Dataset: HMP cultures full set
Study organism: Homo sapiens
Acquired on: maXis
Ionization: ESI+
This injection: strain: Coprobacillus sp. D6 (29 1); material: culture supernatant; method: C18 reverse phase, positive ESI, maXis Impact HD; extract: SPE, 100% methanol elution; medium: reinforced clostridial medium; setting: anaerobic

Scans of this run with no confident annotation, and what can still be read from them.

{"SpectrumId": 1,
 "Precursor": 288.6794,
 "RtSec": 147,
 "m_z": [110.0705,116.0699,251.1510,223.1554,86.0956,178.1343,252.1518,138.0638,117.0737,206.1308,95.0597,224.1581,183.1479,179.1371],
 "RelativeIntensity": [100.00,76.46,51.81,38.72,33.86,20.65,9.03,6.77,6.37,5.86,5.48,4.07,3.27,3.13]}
Fragments with one fitting formula: 86.0956 C5H12N+.

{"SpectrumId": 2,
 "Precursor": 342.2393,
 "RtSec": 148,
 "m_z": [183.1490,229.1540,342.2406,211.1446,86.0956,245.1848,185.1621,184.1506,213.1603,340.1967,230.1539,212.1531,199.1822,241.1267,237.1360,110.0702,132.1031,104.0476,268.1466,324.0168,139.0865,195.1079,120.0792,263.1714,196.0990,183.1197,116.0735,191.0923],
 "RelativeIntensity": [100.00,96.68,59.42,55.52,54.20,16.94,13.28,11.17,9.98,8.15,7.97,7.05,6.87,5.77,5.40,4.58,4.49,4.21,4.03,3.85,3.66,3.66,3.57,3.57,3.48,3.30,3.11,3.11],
 "annotation": ["C10H19N2O+","C11H21N2O3+","precursor","C11H19N2O2+","C5H12N+","C12H25N2O3+ loss of C5H7NO","","","C11H21N2O2+","","C15H20NO+","","","","","C5H8N3+","","","","","","","","","","","",""]}
Tentatively diprotin A, CCC(C)C(N)C(=O)N1CCCC1C(=O)NC(C(=O)O)C(C)CC or a related isomer (C17H31N3O4, [M+H]+).
Structure candidates for C17H31N3O4 [M+H]+, most likely first: diprotin A, CCC(C)C(N)C(=O)N1CCCC1C(=O)NC(C(=O)O)C(C)CC: 15%; something else: 85%

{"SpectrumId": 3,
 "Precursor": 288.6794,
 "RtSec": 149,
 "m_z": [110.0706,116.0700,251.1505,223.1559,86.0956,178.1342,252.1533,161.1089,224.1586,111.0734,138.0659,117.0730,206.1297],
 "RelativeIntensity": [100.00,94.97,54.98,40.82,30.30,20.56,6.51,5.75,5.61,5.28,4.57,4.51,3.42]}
Fragments with one fitting formula: 86.0956 C5H12N+.

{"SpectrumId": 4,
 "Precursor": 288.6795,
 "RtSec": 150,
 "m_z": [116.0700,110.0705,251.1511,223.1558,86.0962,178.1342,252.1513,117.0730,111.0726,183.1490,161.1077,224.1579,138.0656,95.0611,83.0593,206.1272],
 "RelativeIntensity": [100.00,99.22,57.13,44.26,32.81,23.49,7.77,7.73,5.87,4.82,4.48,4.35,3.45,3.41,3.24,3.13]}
Fragments with one fitting formula: 86.0962 C5H12N+.

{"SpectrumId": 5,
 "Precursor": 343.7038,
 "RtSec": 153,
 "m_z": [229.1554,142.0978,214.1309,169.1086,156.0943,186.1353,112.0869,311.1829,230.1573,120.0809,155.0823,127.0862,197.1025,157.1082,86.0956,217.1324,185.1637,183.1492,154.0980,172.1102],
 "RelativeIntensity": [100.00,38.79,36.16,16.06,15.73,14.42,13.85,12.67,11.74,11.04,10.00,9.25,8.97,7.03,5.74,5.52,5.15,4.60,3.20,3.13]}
Fragments with one fitting formula: 86.0956 C5H12N+.

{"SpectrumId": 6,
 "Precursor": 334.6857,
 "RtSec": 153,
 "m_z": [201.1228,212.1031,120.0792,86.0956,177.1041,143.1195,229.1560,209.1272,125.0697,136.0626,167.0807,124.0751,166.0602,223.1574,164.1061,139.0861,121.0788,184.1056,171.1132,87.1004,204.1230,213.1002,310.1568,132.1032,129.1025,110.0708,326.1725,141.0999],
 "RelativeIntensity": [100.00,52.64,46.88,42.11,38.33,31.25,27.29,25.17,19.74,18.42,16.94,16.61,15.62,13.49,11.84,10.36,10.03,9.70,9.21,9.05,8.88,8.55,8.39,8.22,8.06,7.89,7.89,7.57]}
Fragments with one fitting formula: 86.0956 C5H12N+.

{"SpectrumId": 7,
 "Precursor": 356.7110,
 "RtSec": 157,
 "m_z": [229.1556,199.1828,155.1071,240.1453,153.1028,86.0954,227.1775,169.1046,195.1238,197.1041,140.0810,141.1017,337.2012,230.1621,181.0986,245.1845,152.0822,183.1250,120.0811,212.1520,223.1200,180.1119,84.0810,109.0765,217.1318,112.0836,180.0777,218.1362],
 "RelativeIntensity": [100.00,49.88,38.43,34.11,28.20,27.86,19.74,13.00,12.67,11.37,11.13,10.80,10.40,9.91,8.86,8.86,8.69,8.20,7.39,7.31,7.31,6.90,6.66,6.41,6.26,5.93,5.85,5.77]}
Fragments with one fitting formula: 155.1071 C9H15O2+, 153.1028 C8H13N2O+, 109.0765 C6H9N2+, 86.0954 C5H12N+, 84.0810 C5H10N+.

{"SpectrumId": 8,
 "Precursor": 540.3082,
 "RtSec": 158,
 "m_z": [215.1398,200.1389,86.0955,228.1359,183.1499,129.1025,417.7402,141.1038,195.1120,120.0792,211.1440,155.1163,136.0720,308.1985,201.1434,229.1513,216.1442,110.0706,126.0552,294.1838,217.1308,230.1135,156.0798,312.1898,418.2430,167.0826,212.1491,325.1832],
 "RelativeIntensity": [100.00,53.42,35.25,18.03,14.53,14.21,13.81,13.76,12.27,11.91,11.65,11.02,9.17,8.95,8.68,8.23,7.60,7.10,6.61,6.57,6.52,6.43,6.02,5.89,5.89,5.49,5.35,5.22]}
Fragments with one fitting formula: 129.1025 C6H13N2O+, 86.0955 C5H12N+.

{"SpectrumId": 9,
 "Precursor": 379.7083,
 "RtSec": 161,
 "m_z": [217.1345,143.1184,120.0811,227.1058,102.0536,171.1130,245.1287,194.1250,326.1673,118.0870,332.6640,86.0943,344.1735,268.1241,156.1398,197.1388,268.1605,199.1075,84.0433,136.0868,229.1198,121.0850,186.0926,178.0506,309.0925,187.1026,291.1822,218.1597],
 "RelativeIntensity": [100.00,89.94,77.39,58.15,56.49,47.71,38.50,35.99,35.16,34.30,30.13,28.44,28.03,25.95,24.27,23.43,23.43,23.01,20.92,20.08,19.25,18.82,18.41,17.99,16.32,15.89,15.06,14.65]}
Fragments with one fitting formula: 143.1184 C7H15N2O+, 118.0870 C5H12NO2+, 102.0536 C4H8NO2+.

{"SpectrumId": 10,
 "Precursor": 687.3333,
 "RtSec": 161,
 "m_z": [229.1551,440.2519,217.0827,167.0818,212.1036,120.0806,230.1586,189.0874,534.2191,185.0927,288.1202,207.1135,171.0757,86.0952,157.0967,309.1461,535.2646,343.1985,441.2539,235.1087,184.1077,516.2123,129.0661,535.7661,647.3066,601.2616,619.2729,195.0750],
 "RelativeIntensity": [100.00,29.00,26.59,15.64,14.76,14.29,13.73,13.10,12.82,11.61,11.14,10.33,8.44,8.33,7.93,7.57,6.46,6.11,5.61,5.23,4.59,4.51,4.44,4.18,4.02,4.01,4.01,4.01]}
Fragments with one fitting formula: 86.0952 C5H12N+.

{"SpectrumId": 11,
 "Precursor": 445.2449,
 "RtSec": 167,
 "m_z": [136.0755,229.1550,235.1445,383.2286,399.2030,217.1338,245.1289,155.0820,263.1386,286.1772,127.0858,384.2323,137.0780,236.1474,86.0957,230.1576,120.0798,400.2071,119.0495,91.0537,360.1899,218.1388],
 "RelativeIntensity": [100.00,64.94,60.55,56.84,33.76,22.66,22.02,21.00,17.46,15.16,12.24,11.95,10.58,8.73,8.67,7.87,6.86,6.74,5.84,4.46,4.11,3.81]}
Neutral losses: C2H6O to 399.2030. Fragments with one fitting formula: 86.0957 C5H12N+. Candidate ion formulas, none certain: C23H33N4O5+ (93% of fragment height).

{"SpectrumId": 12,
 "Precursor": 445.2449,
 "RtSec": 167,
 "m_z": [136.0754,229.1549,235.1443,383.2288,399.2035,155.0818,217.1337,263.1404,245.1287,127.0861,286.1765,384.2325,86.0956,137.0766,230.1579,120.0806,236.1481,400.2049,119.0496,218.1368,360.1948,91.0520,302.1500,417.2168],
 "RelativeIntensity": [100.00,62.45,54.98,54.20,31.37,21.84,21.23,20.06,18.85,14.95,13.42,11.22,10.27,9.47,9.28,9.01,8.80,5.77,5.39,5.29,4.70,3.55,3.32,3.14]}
Neutral losses: C2H6O to 399.2035. Fragments with one fitting formula: 86.0956 C5H12N+.

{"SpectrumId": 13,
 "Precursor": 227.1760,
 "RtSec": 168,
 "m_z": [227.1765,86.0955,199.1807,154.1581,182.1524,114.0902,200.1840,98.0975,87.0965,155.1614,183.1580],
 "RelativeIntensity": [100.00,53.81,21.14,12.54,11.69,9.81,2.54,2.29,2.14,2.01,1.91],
 "annotation": ["precursor","C5H12N+","C11H23N2O+ loss of CO","C10H20N+ loss of C2H3NO2","C11H20NO+ loss of CH3NO","C6H12NO+","","","","",""]}
Tentatively Cyclo(L-leucyl-leucyl), CC(C)CC1NC(=O)C(CC(C)C)NC1=O or a related isomer (C12H22N2O2, [M+H]+).
Structure candidates for C12H22N2O2 [M+H]+, most likely first: Cyclo(L-leucyl-leucyl), CC(C)CC1NC(=O)C(CC(C)C)NC1=O: 51%; Cyclo-(Leu-Ile), CCC(C)C1N=C(O)C(CC(C)C)N=C1O: 4%; something else: 45%

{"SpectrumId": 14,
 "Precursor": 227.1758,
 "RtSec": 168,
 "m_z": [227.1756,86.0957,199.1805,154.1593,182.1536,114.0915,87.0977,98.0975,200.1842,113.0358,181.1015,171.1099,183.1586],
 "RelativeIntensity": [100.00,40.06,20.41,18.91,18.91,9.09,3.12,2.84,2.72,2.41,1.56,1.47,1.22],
 "annotation": ["precursor","C5H12N+","C11H23N2O+ loss of CO","C10H20N+ loss of C2H3NO2","C11H20NO+ loss of CH3NO","C6H12NO+","","","","","","",""]}
Tentatively Cyclo(L-leucyl-leucyl), CC(C)CC1NC(=O)C(CC(C)C)NC1=O or a related isomer (C12H22N2O2, [M+H]+). Class: Carboxylic acids and derivatives.
Structure candidates for C12H22N2O2 [M+H]+, most likely first: Cyclo(L-leucyl-leucyl), CC(C)CC1NC(=O)C(CC(C)C)NC1=O: 50%; Cyclo-(Leu-Ile), CCC(C)C1N=C(O)C(CC(C)C)N=C1O: 4%; something else: 46%

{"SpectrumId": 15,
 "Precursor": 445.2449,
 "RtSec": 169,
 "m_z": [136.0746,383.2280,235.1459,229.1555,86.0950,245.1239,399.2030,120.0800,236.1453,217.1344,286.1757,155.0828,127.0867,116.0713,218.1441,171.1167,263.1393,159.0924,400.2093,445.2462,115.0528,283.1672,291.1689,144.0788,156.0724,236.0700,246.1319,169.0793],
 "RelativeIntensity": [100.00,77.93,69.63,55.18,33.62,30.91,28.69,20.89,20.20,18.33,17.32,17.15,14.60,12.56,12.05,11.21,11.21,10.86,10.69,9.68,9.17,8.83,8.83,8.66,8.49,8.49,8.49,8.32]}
Neutral losses: C2H6O to 399.2030. Fragments with one fitting formula: 171.1167 C13H15+, 116.0713 C5H10NO2+.

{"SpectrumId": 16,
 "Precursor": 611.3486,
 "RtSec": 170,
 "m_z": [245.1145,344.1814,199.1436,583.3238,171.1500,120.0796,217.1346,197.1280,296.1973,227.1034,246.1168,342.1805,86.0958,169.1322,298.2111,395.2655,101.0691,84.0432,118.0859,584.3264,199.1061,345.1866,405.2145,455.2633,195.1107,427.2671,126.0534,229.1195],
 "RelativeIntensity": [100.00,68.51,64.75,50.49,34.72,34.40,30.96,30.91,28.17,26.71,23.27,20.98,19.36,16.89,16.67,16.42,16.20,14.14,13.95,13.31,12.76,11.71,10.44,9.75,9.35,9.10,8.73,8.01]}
Fragments with one fitting formula: 171.1500 C9H19N2O+, 118.0859 C5H12NO2+, 86.0958 C5H12N+.

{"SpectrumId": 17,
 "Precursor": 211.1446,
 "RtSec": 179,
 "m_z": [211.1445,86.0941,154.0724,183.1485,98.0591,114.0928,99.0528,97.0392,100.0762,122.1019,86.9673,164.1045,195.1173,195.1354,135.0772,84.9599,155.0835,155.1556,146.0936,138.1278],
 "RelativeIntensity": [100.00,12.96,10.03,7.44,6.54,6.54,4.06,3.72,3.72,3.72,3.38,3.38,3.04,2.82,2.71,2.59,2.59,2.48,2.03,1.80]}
The ion is C11H19N2O2+.

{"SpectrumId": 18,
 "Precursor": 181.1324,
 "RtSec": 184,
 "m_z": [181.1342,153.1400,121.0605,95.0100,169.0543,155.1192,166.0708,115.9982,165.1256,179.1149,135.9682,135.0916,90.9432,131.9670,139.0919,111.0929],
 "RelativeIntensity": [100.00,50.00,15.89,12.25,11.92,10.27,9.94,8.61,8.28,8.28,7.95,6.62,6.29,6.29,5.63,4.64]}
Best ion formula, uncertain: C10H17N2O+. This scan alone may not settle the call.

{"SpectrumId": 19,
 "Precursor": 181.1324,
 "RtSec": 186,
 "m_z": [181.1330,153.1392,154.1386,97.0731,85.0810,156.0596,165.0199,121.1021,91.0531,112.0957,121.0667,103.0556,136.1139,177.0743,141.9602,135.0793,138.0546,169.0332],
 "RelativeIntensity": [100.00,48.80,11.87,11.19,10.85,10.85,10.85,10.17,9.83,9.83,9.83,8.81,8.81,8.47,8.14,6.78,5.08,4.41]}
Best ion formula, uncertain: C10H17N2O+. This scan alone may not settle the call.
